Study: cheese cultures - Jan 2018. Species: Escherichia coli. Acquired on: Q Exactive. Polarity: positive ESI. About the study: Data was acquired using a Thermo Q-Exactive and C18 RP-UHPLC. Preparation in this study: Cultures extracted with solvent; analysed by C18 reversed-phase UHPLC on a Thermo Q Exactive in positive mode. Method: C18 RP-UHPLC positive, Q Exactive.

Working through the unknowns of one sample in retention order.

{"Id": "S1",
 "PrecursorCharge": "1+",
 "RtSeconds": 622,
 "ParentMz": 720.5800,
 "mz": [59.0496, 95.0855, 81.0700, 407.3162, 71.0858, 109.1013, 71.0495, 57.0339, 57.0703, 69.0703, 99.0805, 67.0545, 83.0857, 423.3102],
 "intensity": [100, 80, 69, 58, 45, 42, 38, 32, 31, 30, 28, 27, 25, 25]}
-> Small ions: 109.1013 C8H13+, 99.0805 C6H11O+, 95.0855 C7H11+, 83.0857 C6H11+, 81.0700 C6H9+, 71.0858 C5H11+, 71.0495 C4H7O+, 69.0703 C5H9+, 67.0545 C5H7+, 59.0496 C3H7O+, 57.0703 C4H9+, 57.0339 C3H5O+. Tentative formulas, best first: C43H78NO7+, score 0.11.

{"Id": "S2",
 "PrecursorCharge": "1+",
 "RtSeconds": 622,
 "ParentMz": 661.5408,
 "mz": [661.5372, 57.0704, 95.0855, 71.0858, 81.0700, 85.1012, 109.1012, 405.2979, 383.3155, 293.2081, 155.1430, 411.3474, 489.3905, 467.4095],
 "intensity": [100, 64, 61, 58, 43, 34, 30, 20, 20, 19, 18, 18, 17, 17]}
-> C39H74NaO6+; most likely C39H74O6 as [M+Na]+. No structure assigned. Class: Glycerolipids. (p = 0.97).
Peak assignments: m/z 57.0704 C4H9+; m/z 71.0858 C5H11+; m/z 81.0700 C6H9+; m/z 85.1012 C6H13+; m/z 95.0855 C7H11+; m/z 109.1012 C8H13+; m/z 155.1430 C10H19O+; m/z 293.2081 C16H30NaO3+; m/z 383.3155 C23H43O4+; m/z 405.2979 C23H42NaO4+; m/z 411.3474 C25H47O4+; m/z 467.4095 C29H55O4+; m/z 489.3905 C29H54NaO4+; m/z 661.5372 C39H74NaO6+ (precursor)

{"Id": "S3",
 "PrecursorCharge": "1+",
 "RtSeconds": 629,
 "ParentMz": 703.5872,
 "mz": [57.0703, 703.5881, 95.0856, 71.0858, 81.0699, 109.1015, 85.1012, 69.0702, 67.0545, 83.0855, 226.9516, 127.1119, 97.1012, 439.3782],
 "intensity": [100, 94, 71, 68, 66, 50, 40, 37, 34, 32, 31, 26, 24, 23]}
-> Best ion formula, uncertain: C42H80NaO6+.
Peak assignments: m/z 57.0703 C4H9+; m/z 67.0545 C5H7+; m/z 69.0702 C5H9+; m/z 71.0858 C5H11+; m/z 81.0699 C6H9+; m/z 83.0855 C6H11+; m/z 85.1012 C6H13+; m/z 95.0856 C7H11+; m/z 97.1012 C7H13+; m/z 109.1015 C8H13+; m/z 127.1119 C8H15O+; m/z 439.3782 C27H51O4+; m/z 703.5881 C42H80NaO6+ (precursor)

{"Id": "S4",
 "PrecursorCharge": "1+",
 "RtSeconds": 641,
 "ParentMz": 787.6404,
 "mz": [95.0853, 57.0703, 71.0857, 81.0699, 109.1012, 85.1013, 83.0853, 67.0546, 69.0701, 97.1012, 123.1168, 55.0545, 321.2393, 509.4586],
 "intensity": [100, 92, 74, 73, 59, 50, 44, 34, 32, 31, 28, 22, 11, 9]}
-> C47H88NaO7+; most likely C47H88O7 as [M+Na]+. No structure assigned. Class: Glycerolipids. (p = 0.81).
Peak assignments: m/z 55.0545 C4H7+; m/z 57.0703 C4H9+; m/z 67.0546 C5H7+; m/z 69.0701 C5H9+; m/z 71.0857 C5H11+; m/z 81.0699 C6H9+; m/z 83.0853 C6H11+; m/z 85.1013 C6H13+; m/z 95.0853 C7H11+; m/z 97.1012 C7H13+; m/z 109.1012 C8H13+; m/z 123.1168 C9H15+; m/z 321.2393 C18H34NaO3+; m/z 509.4586 C32H61O4+

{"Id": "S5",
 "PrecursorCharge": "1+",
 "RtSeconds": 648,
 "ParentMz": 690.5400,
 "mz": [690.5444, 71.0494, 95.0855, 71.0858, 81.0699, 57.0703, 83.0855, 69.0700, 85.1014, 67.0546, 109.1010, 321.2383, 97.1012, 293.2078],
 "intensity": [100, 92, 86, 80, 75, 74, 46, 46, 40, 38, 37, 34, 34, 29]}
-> Small ions: 109.1010 C8H13+, 97.1012 C7H13+, 95.0855 C7H11+, 85.1014 C6H13+, 83.0855 C6H11+, 81.0699 C6H9+, 71.0858 C5H11+, 71.0494 C4H7O+, 69.0700 C5H9+, 67.0546 C5H7+, 57.0703 C4H9+.

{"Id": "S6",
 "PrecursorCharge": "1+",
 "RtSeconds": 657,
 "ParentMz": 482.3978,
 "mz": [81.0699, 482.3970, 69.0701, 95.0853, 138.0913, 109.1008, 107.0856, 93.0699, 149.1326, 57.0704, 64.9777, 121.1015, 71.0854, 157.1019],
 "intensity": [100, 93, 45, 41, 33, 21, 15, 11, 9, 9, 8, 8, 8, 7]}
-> Tentative formulas, best first: C32H52NO2+, score 0.87. Under C32H52NO2+: main product ions: 157.1019 C12H13+, 149.1326 C11H17+, 138.0913 C8H12NO+, 121.1015 C9H13+, 109.1008 C8H13+, 107.0856 C8H11+, 95.0853 C7H11+, 93.0699 C7H9+, 81.0699 C6H9+, 71.0854 C5H11+, 69.0701 C5H9+, 57.0704 C4H9+.

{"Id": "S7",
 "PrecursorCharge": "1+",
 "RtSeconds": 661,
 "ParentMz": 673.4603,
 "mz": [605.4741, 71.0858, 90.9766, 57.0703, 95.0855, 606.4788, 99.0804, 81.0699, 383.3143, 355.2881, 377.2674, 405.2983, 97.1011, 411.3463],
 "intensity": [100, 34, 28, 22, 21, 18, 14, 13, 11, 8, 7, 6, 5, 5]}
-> Small ions: 99.0804 C6H11O+, 97.1011 C7H13+, 95.0855 C7H11+, 81.0699 C6H9+, 71.0858 C5H11+, 57.0703 C4H9+.

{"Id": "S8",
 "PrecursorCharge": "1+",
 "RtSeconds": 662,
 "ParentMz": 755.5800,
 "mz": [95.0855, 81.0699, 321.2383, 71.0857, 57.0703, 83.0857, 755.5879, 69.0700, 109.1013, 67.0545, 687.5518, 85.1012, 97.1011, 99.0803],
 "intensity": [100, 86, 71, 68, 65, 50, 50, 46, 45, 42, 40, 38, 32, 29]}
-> Small ions: 109.1013 C8H13+, 99.0803 C6H11O+, 97.1011 C7H13+, 95.0855 C7H11+, 85.1012 C6H13+, 83.0857 C6H11+, 81.0699 C6H9+, 71.0857 C5H11+, 69.0700 C5H9+, 67.0545 C5H7+, 57.0703 C4H9+. Tentative formulas, best first: C42H79N2O9+, score 0.11.

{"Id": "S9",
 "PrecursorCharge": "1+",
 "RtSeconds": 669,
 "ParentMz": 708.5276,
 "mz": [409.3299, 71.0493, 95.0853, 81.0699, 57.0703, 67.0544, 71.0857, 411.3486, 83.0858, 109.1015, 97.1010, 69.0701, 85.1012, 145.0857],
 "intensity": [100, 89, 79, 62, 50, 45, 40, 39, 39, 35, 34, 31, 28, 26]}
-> Small ions: 109.1015 C8H13+, 97.1010 C7H13+, 95.0853 C7H11+, 85.1012 C6H13+, 83.0858 C6H11+, 81.0699 C6H9+, 71.0857 C5H11+, 71.0493 C4H7O+, 69.0701 C5H9+, 67.0544 C5H7+, 57.0703 C4H9+.

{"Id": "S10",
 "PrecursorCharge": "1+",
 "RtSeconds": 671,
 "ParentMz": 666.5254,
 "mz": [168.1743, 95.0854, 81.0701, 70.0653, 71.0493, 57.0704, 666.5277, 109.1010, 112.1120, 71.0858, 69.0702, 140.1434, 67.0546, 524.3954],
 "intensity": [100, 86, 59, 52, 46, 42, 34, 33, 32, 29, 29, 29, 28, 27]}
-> Small ions: 168.1743 C11H22N+, 140.1434 C9H18N+, 112.1120 C7H14N+, 109.1010 C8H13+, 95.0854 C7H11+, 81.0701 C6H9+, 71.0858 C5H11+, 71.0493 C4H7O+, 70.0653 C4H8N+, 69.0702 C5H9+, 67.0546 C5H7+, 57.0704 C4H9+. Possible markers: 70.0653 (proline immonium). Tentative formulas, best first: C34H72N3O9+, score 0.25.

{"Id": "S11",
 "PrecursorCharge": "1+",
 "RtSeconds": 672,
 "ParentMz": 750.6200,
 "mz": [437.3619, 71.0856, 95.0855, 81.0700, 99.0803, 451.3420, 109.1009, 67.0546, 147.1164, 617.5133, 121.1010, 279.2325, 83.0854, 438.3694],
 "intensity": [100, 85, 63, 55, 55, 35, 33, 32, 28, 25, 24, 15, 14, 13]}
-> Small ions: 147.1164 C11H15+, 121.1010 C9H13+, 109.1009 C8H13+, 99.0803 C6H11O+, 95.0855 C7H11+, 83.0854 C6H11+, 81.0700 C6H9+, 71.0856 C5H11+, 67.0546 C5H7+. Tentative formulas, best first: C45H84NO7+, score 0.31.

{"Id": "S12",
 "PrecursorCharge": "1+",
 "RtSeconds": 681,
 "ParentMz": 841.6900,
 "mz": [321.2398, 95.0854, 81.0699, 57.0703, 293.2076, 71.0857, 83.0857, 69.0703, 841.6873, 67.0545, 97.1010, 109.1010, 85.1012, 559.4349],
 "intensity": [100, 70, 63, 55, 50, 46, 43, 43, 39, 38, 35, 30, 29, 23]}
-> Small ions: 109.1010 C8H13+, 97.1010 C7H13+, 95.0854 C7H11+, 85.1012 C6H13+, 83.0857 C6H11+, 81.0699 C6H9+, 71.0857 C5H11+, 69.0703 C5H9+, 67.0545 C5H7+, 57.0703 C4H9+.

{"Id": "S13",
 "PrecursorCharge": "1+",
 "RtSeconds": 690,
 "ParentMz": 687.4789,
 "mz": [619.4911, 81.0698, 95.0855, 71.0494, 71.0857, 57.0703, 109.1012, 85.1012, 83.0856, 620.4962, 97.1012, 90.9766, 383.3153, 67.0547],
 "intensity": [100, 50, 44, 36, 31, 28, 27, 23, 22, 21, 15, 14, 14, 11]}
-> Small ions: 109.1012 C8H13+, 97.1012 C7H13+, 95.0855 C7H11+, 85.1012 C6H13+, 83.0856 C6H11+, 81.0698 C6H9+, 71.0857 C5H11+, 71.0494 C4H7O+, 67.0547 C5H7+, 57.0703 C4H9+. Tentative formulas, best first: C39H68NaO8+, score 0.20.

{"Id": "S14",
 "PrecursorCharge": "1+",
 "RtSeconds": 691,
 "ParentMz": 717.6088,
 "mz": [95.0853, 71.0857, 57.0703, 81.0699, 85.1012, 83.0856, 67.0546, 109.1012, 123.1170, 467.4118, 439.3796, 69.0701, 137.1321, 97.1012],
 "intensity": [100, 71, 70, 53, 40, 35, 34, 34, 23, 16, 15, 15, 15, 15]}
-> Small ions: 137.1321 C10H17+, 123.1170 C9H15+, 109.1012 C8H13+, 97.1012 C7H13+, 95.0853 C7H11+, 85.1012 C6H13+, 83.0856 C6H11+, 81.0699 C6H9+, 71.0857 C5H11+, 69.0701 C5H9+, 67.0546 C5H7+, 57.0703 C4H9+.

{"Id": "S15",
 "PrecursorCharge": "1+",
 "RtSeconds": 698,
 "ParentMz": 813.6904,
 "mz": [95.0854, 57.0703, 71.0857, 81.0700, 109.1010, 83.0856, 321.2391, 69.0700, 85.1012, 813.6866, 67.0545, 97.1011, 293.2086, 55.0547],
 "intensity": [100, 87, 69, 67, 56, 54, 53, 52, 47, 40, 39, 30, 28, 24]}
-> Best ion formula, uncertain: C50H94NaO6+. (p = 0.59).
Peak assignments: m/z 55.0547 C4H7+; m/z 57.0703 C4H9+; m/z 67.0545 C5H7+; m/z 69.0700 C5H9+; m/z 71.0857 C5H11+; m/z 81.0700 C6H9+; m/z 83.0856 C6H11+; m/z 85.1012 C6H13+; m/z 95.0854 C7H11+; m/z 97.1011 C7H13+; m/z 109.1010 C8H13+; m/z 293.2086 C16H30NaO3+; m/z 321.2391 C18H34NaO3+; m/z 813.6866 C50H94NaO6+ (precursor)

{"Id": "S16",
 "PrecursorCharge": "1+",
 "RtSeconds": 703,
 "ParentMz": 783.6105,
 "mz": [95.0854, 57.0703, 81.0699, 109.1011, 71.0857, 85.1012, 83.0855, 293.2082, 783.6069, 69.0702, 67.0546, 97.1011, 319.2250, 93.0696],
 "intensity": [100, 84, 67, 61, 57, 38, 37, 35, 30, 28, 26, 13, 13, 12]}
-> Small ions: 109.1011 C8H13+, 97.1011 C7H13+, 95.0854 C7H11+, 93.0696 C7H9+, 85.1012 C6H13+, 83.0855 C6H11+, 81.0699 C6H9+, 71.0857 C5H11+, 69.0702 C5H9+, 67.0546 C5H7+, 57.0703 C4H9+.

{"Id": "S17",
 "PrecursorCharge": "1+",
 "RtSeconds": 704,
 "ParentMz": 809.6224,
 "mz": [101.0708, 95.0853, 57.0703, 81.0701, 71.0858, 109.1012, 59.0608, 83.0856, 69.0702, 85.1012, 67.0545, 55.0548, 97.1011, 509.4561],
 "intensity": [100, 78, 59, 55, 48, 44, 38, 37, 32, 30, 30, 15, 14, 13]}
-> Small ions: 109.1012 C8H13+, 101.0708 C4H9N2O+, 97.1011 C7H13+, 95.0853 C7H11+, 85.1012 C6H13+, 83.0856 C6H11+, 81.0701 C6H9+, 71.0858 C5H11+, 69.0702 C5H9+, 67.0545 C5H7+, 59.0608 C2H7N2+, 57.0703 C4H9+, 55.0548 C4H7+.

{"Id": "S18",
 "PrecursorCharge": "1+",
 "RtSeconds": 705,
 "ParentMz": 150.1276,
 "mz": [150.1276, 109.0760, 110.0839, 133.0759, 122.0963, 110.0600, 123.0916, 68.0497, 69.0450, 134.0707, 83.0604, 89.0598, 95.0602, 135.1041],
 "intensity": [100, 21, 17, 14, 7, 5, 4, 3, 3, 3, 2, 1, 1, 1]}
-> The ion is C10H16N+.
